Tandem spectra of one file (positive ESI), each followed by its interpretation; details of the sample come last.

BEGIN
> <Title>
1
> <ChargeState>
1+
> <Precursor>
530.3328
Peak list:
[81.0702]=13.5 C6H9+ / [93.0698]=13.4 C7H9+ / [95.0854]=16.5 C7H11+ / [105.0700]=12.0 C8H9+ / [107.0855]=17.1 C8H11+ / [109.1012]=14.1 C8H13+
[119.0858]=16.9 C9H11+ / [121.1014]=16.1 / [133.1012]=15.3 / [145.1015]=14.8 / [147.1168]=11.9 C11H15+ / [161.1327]=13.3 C12H17+
[171.1171]=12.6 C13H15+ / [432.3477]=100.0
END
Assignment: Likely formula C27H44O9 ([M+NH4]+, ion C27H48NO9+). A better scan would help confirm this. Estimated probability 0.90. Retention 580 s.

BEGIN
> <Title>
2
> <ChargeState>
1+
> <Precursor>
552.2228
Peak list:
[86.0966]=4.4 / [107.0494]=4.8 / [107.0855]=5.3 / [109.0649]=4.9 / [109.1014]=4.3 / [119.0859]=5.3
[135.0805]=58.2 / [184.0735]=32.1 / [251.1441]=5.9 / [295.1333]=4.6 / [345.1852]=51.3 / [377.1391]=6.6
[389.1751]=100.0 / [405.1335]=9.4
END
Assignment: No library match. Formula candidates: C30H34NO9+, score 0.85. Assuming C30H34NO9+: assigned ions: 405.1335 C24H21O6+, 389.1751 C25H25O4+, 377.1391 C23H21O5+, 345.1852 C24H25O2+, 295.1333 C19H19O3+, 251.1441 C18H19O+, 135.0805 C9H11O+, 119.0859 C9H11+, 109.1014 C8H13+, 109.0649 C7H9O+, 107.0855 C8H11+, 107.0494 C7H7O+, 86.0966 C5H12N+. Retention 580 s.

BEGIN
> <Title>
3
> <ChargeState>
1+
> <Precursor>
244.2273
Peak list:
[81.0701]=12.6 C6H9+ / [83.0857]=8.3 C6H11+ / [85.1013]=15.3 C6H13+ / [95.0856]=31.5 C7H11+ / [97.1012]=5.0 C7H13+ / [109.1013]=20.3 C8H13+
[123.1170]=5.4 C9H15+ / [180.1750]=3.3 / [183.1745]=8.6 C12H23O+ (loss of C2H7NO) / [212.0814]=3.4 / [226.1806]=8.3 / [226.2166]=24.8 C14H28NO+ (loss of H2O)
[227.2008]=100.0 C14H27O2+ (loss of NH3) / [244.2273]=94.6 C14H30NO2+ (precursor)
END
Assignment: [M+H]+ of C14H29NO2; a weak lead is N-lauroylethanolamine, CCCCCCCCCCCC(=O)NCCO or something close to it. Likely class: Organonitrogen compounds. Estimated probability 0.51. Retention 582 s.
Possible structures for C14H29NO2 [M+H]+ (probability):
- N-lauroylethanolamine, CCCCCCCCCCCC(=O)NCCO 51%
- N-(3-hydroxypropyl)undecanamide, CCCCCCCCCCC(=O)NCCCO 11%
- 2-aminoethyl dodecanoate, CCCCCCCCCCCC(=O)OCCN 5%
- none of these 33%

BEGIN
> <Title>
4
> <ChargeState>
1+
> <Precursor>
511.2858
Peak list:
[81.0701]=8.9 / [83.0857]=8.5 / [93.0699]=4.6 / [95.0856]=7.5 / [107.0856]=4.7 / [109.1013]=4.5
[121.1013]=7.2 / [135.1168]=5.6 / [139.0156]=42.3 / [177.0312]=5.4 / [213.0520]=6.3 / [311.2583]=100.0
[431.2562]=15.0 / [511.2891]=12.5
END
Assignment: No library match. No formula scored well. Low-mass fragments fit 135.1168 C10H15+, 95.0856 C7H11+, 83.0857 C6H11+, 81.0701 C6H9+. Retention 582 s.

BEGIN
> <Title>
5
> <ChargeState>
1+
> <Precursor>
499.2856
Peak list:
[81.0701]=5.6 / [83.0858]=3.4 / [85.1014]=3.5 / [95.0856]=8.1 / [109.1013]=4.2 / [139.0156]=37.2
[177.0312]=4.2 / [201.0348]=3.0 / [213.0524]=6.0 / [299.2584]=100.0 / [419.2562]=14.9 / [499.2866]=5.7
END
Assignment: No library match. No formula scored well. Low-mass fragments fit 95.0856 C7H11+, 81.0701 C6H9+. Retention 583 s.

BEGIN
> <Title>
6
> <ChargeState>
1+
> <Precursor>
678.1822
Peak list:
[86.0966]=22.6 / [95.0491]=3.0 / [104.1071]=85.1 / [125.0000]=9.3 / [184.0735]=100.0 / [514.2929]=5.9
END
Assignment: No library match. No formula scored well. Low-mass fragments fit 104.1071 C5H14NO+, 86.0966 C5H12N+. Retention 584 s.

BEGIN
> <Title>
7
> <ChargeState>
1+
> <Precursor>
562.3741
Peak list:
[93.0700]=6.8 C7H9+ / [95.0493]=7.1 C6H7O+ / [95.0859]=6.1 C7H11+ / [104.1071]=100.0 C5H14NO+ / [107.0857]=6.9 C8H11+ / [109.0650]=7.8 C7H9O+
[119.0857]=6.4 C9H11+ / [123.0808]=6.1 C8H11O+ / [132.1020]=21.7 C6H14NO2+ / [133.1017]=6.7 / [135.0804]=8.3 C9H11O+ / [145.1015]=7.0
[163.1120]=6.0 C11H15O+ / [562.3749]=64.1 C32H52NO7+ (precursor)
END
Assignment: Ion formula C32H52NO7+; adduct and structure open. A better scan would help confirm this. Estimated probability 0.93. Retention 584 s.

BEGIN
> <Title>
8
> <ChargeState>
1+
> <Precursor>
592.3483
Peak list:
[89.0597]=17.2 / [95.0493]=19.2 C6H7O+ / [95.0855]=19.4 C7H11+ / [105.0700]=16.3 C8H9+ / [107.0854]=21.5 C8H11+ / [119.0858]=20.1 C9H11+
[130.0500]=54.6 C5H8NO3+ / [134.0812]=27.7 C5H12NO3+ / [135.0806]=18.7 C9H11O+ / [144.0657]=100.0 C6H10NO3+ / [149.0959]=16.7 C10H13O+ / [184.0738]=19.6 C9H12O4+•
[190.0711]=73.5 C7H12NO5+ / [592.3501]=32.9 C32H50NO9+ (precursor)
END
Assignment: Tentative composition C32H50NO9+. Estimated probability 0.75. Retention 585 s.

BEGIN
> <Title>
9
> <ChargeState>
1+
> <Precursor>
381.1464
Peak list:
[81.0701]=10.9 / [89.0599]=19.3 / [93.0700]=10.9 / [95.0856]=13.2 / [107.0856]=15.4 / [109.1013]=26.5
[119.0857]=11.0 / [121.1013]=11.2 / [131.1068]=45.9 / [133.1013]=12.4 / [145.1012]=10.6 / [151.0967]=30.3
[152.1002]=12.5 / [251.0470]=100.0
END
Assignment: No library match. Formula candidates: C19H26O6P+, score 0.31. Low-mass fragments fit 151.0967 C6H15O4+, 131.1068 C7H15O2+, 119.0857 C9H11+, 109.1013 C8H13+, 107.0856 C8H11+, 95.0856 C7H11+, 93.0700 C7H9+, 89.0599 C4H9O2+, 81.0701 C6H9+. Retention 587 s.

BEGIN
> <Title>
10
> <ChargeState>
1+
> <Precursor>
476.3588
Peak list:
[81.0701]=6.5 C6H9+ / [93.0701]=4.4 C7H9+ / [95.0857]=8.3 C7H11+ / [104.1070]=20.1 C5H14NO+ / [107.0857]=5.4 C8H11+ / [109.0651]=4.0 C7H9O+
[109.1014]=10.1 C8H13+ / [119.0858]=5.3 C9H11+ / [121.1014]=5.3 / [123.1169]=4.2 C9H15+ / [133.1012]=6.1 / [145.1012]=4.7
[149.0963]=4.2 C10H13O+ / [476.3585]=100.0 C25H50NO7+ (precursor)
END
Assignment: Tentative composition C25H50NO7+. A better scan would help confirm this. Estimated probability 0.67. Retention 588 s.
Possible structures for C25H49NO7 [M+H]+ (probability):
- CCCCCCCCCCCCCCC(=O)OCC(O)COC(OCC[N+](C)(C)C)C(=O)[O-] 17%
- none of these 83%

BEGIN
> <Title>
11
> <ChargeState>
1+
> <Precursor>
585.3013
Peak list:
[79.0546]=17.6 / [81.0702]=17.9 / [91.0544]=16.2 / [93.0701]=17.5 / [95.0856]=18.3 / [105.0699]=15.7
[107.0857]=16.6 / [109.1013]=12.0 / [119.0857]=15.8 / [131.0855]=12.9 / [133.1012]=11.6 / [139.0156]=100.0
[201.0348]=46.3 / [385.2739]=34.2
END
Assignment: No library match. No formula scored well. Low-mass fragments fit 131.0855 C10H11+, 119.0857 C9H11+, 109.1013 C8H13+, 107.0857 C8H11+, 105.0699 C8H9+, 95.0856 C7H11+, 93.0701 C7H9+, 91.0544 C7H7+, 81.0702 C6H9+, 79.0546 C6H7+. Retention 588 s.

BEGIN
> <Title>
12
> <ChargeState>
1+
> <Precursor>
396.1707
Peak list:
[107.0856]=17.1 C8H11+ / [119.0856]=17.1 C9H11+ / [187.1119]=27.8 C13H15O+ / [193.0862]=22.8 C11H13O3+ / [205.1224]=31.4 C13H17O2+ / [233.1173]=62.4
[243.1746]=25.7 C17H23O+ / [251.1279]=52.6 / [261.1854]=25.7 C17H25O2+ / [271.1695]=36.3 / [289.1800]=87.3 / [307.1907]=19.1
[325.1566]=100.0 / [343.1668]=69.5
END
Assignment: Tentative composition C18H32Cl2NO4+. Estimated probability 0.80. Retention 590 s.

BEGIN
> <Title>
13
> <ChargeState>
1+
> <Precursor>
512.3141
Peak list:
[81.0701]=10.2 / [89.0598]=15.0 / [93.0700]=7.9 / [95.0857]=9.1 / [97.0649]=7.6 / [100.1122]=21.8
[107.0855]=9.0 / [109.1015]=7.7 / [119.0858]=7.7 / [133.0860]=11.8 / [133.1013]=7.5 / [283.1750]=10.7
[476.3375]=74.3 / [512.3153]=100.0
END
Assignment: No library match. No formula scored well. Precursor loses HCl to 476.3375. Low-mass fragments fit 119.0858 C9H11+, 109.1015 C8H13+, 107.0855 C8H11+, 100.1122 C6H14N+, 97.0649 C6H9O+, 95.0857 C7H11+, 93.0700 C7H9+, 89.0598 C4H9O2+, 81.0701 C6H9+. Retention 590 s.

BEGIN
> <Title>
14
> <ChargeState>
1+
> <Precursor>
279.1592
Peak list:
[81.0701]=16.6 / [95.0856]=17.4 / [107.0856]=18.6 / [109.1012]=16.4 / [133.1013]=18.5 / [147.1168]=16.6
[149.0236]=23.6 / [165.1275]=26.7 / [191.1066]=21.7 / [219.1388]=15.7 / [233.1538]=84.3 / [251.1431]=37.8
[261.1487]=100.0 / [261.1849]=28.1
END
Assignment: Tentative composition C14H24NaO4+. Retention 592 s.

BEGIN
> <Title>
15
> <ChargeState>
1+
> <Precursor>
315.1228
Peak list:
[81.0702]=16.4 C6H9+ / [83.0493]=15.0 C5H7O+ / [95.0856]=18.2 C7H11+ / [105.0336]=16.3 C7H5O+ / [107.0855]=14.4 C8H11+ / [109.1013]=15.6 C8H13+
[119.0857]=15.7 C9H11+ / [121.1012]=14.8 / [133.1013]=63.6 / [135.0805]=19.6 C9H11O+ / [145.1012]=14.8 / [149.0598]=100.0 C9H9O2+
[269.1899]=14.3 / [297.1850]=27.1
END
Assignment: Likely Diethylene glycol dibenzoate, O=C(OCCOCCOC(=O)c1ccccc1)c1ccccc1 or a close isomer (C18H18O5, [M+H]+). Estimated probability 0.75. Retention 592 s.
Possible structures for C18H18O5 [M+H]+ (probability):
- Diethylene glycol dibenzoate, O=C(OCCOCCOC(=O)c1ccccc1)c1ccccc1 16%
- none of these 84%

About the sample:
Source given for the study: Ocean Environmental Samples
Instrument: Q Exactive
Sample metadata: method: Q Exactive
Title: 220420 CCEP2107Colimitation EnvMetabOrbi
